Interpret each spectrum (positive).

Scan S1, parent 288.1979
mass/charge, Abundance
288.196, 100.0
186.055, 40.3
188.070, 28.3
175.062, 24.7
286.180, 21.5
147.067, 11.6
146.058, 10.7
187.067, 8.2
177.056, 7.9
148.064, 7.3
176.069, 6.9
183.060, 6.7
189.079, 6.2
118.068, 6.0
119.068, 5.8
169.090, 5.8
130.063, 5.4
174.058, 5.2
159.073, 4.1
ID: Composition C18H26NO2+; not identified further. Eluted at 6.1 min.

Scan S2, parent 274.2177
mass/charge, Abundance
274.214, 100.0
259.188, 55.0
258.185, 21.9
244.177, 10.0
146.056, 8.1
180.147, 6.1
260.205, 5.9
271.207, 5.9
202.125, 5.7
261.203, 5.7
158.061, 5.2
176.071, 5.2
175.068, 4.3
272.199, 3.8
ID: Composition C18H28NO+; not identified further. A better scan would help confirm this. Eluted at 6.1 min.

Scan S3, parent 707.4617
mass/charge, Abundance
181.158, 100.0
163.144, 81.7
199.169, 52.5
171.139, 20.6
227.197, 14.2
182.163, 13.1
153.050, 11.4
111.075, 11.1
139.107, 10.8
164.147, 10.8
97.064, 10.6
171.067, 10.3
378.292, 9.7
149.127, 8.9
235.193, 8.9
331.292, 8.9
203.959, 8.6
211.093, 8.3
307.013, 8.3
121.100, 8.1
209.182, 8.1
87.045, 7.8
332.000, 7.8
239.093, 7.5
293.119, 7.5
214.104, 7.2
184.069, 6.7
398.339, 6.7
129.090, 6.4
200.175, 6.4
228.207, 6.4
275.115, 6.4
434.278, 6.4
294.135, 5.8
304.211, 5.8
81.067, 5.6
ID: Tentative composition C36H67O13+. A better scan would help confirm this. (p = 0.69). Eluted at 5.9 min.
Chance of each structure for C36H66O13 [M+H]+: CCCCCCCCCC(CC(=O)O)OC(=O)CC(CCCCCCCCC)OC1OC(C)C(O)C(O)C1OC1OC(C)C(O)C(O)C1O: 14%; none of these: 86%

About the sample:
Source: Pseudomonas aeruginosa
MS platform: microTOF LC
Run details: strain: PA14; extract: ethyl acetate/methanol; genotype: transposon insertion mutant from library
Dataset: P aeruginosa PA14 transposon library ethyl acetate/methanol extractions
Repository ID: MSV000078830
